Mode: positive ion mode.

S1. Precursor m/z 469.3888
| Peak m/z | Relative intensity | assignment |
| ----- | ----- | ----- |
| 415.3575 | 100.0 | C28H47O2+ (loss of 3 H2O) |
| 85.0287 | 75.9 | C4H5O2+ |
| 95.0858 | 46.3 | C7H11+ |
| 81.0702 | 38.6 | C6H9+ |
| 69.0702 | 37.4 | C5H9+ |
| 97.1013 | 37.2 | C7H13+ |
| 109.1014 | 36.4 | C8H13+ |
| 433.3685 | 36.3 | C28H49O3+ (loss of 2 H2O) |
| 83.0857 | 28.1 | C6H11+ |
| 71.0859 | 25.7 | C5H11+ |
| 133.1013 | 23.6 | C10H13+ |
| 121.1014 | 21.0 | C9H13+ |
| 161.1327 | 20.0 | C12H17+ |
| 57.0704 | 19.1 | C4H9+ |
| 67.0546 | 18.6 | C5H7+ |
| 147.1175 | 17.2 | C11H15+ |
| 123.1171 | 16.9 | C9H15+ |
| 93.0700 | 16.7 | C7H9+ |
| 107.0856 | 16.5 | C8H11+ |
| 111.1168 | 15.5 | C8H15+ |
| 291.2320 | 15.0 |  |
| 149.1330 | 14.3 | C11H17+ |
| 397.3463 | 13.7 | C28H45O+ (loss of H8O4) |
| 135.1170 | 13.7 | C10H15+ |
| 105.0700 | 12.6 | C8H9+ |
| 55.0547 | 12.1 | C4H7+ |
| 189.1642 | 11.9 | C14H21+ |
| 263.2369 | 11.5 | C18H31O+ |
Call: Tentative composition C28H53O5+. This ion alone may not settle the call. Confidence 0.77. tR 384 s.

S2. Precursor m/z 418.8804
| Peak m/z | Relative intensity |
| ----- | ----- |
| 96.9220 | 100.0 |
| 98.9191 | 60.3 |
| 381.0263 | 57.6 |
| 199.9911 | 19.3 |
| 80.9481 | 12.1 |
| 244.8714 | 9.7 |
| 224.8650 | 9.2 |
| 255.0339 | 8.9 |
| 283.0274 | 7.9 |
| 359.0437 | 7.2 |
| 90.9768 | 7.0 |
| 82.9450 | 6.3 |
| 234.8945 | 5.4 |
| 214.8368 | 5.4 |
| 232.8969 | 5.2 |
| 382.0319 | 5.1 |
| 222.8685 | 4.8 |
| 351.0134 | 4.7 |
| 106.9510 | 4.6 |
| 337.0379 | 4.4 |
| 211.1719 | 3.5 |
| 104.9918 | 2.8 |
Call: Likely inorganic or metal-containing ion. Confidence 0.80. tR 15 s.

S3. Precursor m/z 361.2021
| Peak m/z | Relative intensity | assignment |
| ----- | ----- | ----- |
| 361.2012 | 100.0 | C21H29O5+ (precursor) |
| 163.1121 | 61.9 | C11H15O+ |
| 121.0650 | 11.8 | C8H9O+ |
| 343.1921 | 11.6 | C21H27O4+ (loss of H2O) |
| 135.0803 | 8.4 | C9H11O+ |
| 243.2935 | 7.0 |  |
| 316.2365 | 6.0 |  |
| 342.0544 | 5.9 |  |
Call: Tentatively Cortisone, CC12CCC(=O)C=C1CCC1C2C(=O)CC2(C)C1CCC2(O)C(=O)CO (C21H28O5, [M+H]+). Likely class: Steroids and steroid derivatives. Confidence 0.65. tR 149 s.
Structure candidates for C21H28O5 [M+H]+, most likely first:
  Cortisone, CC12CCC(=O)C=C1CCC1C2C(=O)CC2(C)C1CCC2(O)C(=O)CO (0.65)
  other (0.35)

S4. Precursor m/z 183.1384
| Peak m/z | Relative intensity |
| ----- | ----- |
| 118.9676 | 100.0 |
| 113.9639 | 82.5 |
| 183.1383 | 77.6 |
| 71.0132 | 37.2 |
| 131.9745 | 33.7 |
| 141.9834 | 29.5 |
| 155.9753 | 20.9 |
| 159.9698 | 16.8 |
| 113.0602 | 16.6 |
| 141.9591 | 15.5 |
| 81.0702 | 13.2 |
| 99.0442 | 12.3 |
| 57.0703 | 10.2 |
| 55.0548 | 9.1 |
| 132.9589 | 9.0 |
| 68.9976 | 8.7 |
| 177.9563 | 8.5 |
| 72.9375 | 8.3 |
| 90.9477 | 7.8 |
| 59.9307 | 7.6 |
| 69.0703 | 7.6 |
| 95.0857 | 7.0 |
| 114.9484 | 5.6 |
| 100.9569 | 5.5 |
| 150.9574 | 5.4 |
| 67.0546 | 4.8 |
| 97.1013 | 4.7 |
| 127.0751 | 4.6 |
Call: Ion C11H19O2+, likely [M+H]+ of C11H18O2; structure open. Much of the strong signal is not assigned to this ion. tR 357 s.

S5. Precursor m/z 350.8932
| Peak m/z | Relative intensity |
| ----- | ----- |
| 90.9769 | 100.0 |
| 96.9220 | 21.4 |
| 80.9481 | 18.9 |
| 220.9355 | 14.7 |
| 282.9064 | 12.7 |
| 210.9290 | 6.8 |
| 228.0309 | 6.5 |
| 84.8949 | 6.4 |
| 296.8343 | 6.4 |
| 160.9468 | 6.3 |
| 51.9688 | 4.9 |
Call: Likely inorganic or metal-containing ion. Confidence 0.80. tR 15 s.

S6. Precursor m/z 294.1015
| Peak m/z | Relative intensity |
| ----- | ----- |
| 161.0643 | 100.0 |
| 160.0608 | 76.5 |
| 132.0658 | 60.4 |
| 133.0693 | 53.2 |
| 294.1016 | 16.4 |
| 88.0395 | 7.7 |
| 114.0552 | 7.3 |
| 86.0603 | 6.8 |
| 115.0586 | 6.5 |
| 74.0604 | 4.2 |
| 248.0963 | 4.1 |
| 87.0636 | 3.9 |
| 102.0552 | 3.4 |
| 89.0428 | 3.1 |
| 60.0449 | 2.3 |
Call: Composition C10H17N2O8+; not identified further. What was isolated is the M+1 isotope of that ion. tR 24 s.

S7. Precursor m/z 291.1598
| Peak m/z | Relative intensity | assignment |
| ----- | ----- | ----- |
| 179.0341 | 100.0 | C9H7O4+ |
| 291.1598 | 39.9 | C17H23O4+ (precursor) |
| 102.1054 | 5.5 |  |
| 126.9579 | 5.2 |  |
| 91.9891 | 5.2 |  |
| 224.2217 | 5.0 |  |
| 109.9737 | 4.9 |  |
Call: Tentative composition C17H23O4+. Confidence 0.74. tR 293 s.

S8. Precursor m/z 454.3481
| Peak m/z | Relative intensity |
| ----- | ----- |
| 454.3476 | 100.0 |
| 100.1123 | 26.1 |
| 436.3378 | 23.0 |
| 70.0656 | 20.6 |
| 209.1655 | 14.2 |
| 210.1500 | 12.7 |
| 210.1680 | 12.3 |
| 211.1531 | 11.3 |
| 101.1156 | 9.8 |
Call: Tentatively O=C1CCCCC(=O)NCCCCCCNC(=O)CCCCC(=O)NCCCCCCN1 (C24H44N4O4, [M+H]+). Likely class: Lactams. What was isolated is the M+1 isotope of that ion. Confidence 0.53. tR 118 s.

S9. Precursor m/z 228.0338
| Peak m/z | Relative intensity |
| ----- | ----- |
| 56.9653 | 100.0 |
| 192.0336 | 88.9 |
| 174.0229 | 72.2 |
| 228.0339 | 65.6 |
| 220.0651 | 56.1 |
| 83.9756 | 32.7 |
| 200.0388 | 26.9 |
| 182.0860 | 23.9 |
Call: Likely calcium adduct ion: CaC11H10NO2+. Confidence 0.78. tR 148 s.

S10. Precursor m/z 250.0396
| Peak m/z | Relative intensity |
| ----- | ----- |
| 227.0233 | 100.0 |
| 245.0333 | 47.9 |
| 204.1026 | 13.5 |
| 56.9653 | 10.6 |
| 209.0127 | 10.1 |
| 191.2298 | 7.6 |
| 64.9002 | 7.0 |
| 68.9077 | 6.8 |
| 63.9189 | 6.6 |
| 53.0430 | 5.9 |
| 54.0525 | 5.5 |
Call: Likely metal adduct ion. Confidence 0.51. tR 132 s.

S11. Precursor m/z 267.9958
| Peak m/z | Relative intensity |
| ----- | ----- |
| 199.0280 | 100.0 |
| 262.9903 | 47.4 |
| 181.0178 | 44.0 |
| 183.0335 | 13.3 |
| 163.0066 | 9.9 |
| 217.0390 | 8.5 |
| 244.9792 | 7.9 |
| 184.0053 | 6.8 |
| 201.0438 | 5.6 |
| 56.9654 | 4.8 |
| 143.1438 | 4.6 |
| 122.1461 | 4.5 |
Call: Likely metal adduct ion. Confidence 0.72. tR 113 s.

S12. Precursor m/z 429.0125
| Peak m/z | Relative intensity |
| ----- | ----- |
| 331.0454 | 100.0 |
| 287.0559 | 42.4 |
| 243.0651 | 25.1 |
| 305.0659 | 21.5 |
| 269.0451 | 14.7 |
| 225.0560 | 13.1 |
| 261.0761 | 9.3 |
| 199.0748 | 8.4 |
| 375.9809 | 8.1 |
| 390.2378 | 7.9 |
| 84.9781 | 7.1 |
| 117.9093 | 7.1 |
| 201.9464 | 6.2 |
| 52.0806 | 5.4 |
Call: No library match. Formula candidates: C16H13O12S+, score 0.09. tR 47 s.

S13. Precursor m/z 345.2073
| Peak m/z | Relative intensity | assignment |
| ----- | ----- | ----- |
| 203.1070 | 100.0 | C13H15O2+ |
| 345.2060 | 24.9 | C21H29O4+ (precursor) |
| 285.1843 | 13.4 | C19H25O2+ (loss of C2H4O2) |
| 232.9290 | 10.5 |  |
| 226.1185 | 6.7 |  |
| 244.2509 | 6.6 |  |
| 170.9175 | 6.2 |  |
| 58.9347 | 5.7 |  |
Call: Tentative composition C21H29O4+. Confidence 0.84. tR 250 s.

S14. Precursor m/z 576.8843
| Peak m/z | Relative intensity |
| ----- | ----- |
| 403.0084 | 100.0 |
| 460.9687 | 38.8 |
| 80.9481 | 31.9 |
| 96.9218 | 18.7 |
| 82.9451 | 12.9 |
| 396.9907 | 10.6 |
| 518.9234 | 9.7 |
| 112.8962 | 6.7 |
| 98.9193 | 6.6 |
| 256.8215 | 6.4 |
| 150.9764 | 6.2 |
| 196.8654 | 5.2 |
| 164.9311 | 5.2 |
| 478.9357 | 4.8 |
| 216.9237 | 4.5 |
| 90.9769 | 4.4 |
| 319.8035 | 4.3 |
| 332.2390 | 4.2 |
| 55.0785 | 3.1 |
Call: Likely inorganic or metal-containing ion. Confidence 0.80. tR 17 s.

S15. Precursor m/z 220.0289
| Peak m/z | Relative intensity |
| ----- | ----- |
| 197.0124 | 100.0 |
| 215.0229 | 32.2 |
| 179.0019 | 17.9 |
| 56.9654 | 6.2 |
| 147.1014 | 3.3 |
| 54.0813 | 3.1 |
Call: Likely metal adduct ion. Confidence 0.87. tR 126 s.

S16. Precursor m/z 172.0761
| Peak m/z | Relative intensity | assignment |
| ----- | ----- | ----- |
| 130.0655 | 100.0 | C9H8N+ (loss of C2H2O) |
| 172.0756 | 65.2 | C11H10NO+ (precursor) |
| 148.9773 | 53.3 |  |
| 55.0185 | 52.2 | C3H3O+ |
| 130.9668 | 18.5 |  |
| 149.9408 | 16.2 |  |
| 125.9610 | 12.1 |  |
| 107.9510 | 10.7 |  |
| 89.9400 | 9.2 |  |
| 81.1157 | 4.6 |  |
Call: Tentatively Indole-3-propionic acid, O=C(O)CCc1c[nH]c2ccccc12 (C11H11NO2, [M+H-H2O]+). Likely class: Indoles and derivatives. Confidence 0.55. tR 149 s.
Structure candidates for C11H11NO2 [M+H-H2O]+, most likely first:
  Indole-3-propionic acid, O=C(O)CCc1c[nH]c2ccccc12 (0.55)
  other (0.45)

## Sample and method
Source: Homo sapiens
Mass spectrometer: Q Exactive
Study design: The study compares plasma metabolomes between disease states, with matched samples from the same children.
Run details: extract: methanol-water 4:1; method: C18 reverse phase, positive mode, Q Exactive; material: blood plasma; clinical group: convalescent (healthy)
Dataset: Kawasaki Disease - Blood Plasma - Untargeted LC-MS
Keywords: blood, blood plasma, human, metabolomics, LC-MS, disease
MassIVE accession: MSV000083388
